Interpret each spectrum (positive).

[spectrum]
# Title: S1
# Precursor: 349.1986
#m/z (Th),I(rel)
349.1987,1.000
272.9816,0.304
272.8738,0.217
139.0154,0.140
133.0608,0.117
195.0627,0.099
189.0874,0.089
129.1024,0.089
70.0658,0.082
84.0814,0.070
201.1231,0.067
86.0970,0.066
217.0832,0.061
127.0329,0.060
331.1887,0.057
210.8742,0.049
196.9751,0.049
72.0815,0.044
Mass differences fit H2O to 331.1887. Low-mass fragments fit 129.1024 C6H13N2O+, 86.0970 C5H12N+, 84.0814 C5H10N+, 72.0815 C4H10N+, 70.0658 C4H8N+. Possible markers: 86.0970 (leucine or isoleucine immonium), 84.0814 (lysine or pipecolate immonium), 70.0658 (proline immonium). No formula scored well. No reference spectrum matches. RT 190 s.

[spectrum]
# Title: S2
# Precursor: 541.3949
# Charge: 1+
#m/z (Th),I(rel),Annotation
59.0500,1.000,C3H7O+
101.0602,0.211,C5H9O2+
117.0913,0.192,C6H13O2+
57.0344,0.047,C3H5O+
70.0658,0.033,
181.7920,0.026,
409.8557,0.024,
261.2936,0.023,
102.8843,0.022,
[M+H]+ of C27H56O10, probably PPG (9), CC(O)COC(C)COC(C)COC(C)COC(C)COC(C)COC(C)COC(C)COC(C)CO. Likely class: Organooxygen compounds. Confidence 0.71. RT 189 s.
Ranked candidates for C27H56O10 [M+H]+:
  PPG (9), CC(O)COC(C)COC(C)COC(C)COC(C)COC(C)COC(C)COC(C)COC(C)CO 0.71
  not listed 0.29

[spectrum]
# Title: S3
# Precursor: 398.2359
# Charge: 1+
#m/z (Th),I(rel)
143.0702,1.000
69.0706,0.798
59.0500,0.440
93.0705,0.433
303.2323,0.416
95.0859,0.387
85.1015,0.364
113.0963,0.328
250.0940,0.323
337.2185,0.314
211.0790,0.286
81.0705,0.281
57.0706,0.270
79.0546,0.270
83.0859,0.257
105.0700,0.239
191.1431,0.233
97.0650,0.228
Low-mass fragments fit 113.0963 C7H13O+, 105.0700 C8H9+, 97.0650 C6H9O+, 95.0859 C7H11+, 93.0705 C7H9+, 85.1015 C6H13+, 83.0859 C6H11+, 81.0705 C6H9+, 79.0546 C6H7+, 69.0706 C5H9+, 57.0706 C4H9+. No formula scored well. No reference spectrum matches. RT 190 s.

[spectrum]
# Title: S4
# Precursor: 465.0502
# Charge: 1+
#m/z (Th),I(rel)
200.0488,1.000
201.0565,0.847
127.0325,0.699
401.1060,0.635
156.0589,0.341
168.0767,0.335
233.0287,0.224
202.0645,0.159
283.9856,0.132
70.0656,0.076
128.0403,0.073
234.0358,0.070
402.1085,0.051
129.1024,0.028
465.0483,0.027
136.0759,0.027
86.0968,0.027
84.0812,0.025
Low-mass fragments fit 168.0767 C7H10N3O2+, 70.0656 C4H8N+. No formula scored well. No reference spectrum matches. RT 189 s.

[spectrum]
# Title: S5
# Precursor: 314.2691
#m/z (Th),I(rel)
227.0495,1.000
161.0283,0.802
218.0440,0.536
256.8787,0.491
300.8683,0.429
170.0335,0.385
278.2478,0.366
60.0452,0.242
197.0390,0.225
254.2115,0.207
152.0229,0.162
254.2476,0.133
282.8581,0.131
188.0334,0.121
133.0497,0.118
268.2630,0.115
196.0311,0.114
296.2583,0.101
C18H36NO3+; most likely C18H35NO3 as [M+H]+. No structure assigned. Much of the strong signal is not assigned to this ion. RT 190 s.

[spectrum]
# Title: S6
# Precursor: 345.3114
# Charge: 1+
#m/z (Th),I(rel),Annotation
284.2582,1.000,C17H34NO2+
70.0657,0.117,C4H8N+
129.1024,0.111,C6H13N2O+
266.2480,0.097,C17H32NO+
86.0970,0.095,C5H12N+
84.0813,0.081,C5H10N+
255.1560,0.073,
285.2616,0.072,
283.2451,0.052,
276.8692,0.049,
345.3114,0.047,C19H41N2O3+ precursor
84.0447,0.045,C4H6NO+
210.0570,0.040,
134.0445,0.039,
273.1674,0.038,
287.1473,0.035,
72.0815,0.035,
102.0555,0.021,
Ion formula probably C19H41N2O3+. Confidence 0.77. RT 191 s.

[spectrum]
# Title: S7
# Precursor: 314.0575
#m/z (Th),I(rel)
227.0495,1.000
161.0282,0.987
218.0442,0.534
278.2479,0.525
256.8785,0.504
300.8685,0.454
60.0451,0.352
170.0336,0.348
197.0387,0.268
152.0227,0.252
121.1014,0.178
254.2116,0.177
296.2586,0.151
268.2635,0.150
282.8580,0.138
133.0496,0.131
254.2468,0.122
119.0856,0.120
Low-mass fragments fit 60.0451 C2H6NO+. No formula scored well. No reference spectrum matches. RT 190 s.

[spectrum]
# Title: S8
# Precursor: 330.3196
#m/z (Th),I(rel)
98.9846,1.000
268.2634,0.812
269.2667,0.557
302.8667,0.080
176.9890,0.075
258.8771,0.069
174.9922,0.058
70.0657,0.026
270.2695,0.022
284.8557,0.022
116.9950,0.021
Ion formula probably C19H41N2O2+. The selected precursor is its M+1 isotope peak. RT 189 s.

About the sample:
Sample origin: Bathymodiolus azoricus
Acquired on: Q Exactive
Preparation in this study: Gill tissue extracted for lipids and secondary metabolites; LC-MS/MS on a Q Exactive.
Material: gill tissue
Dataset: Bathymodiolus comp
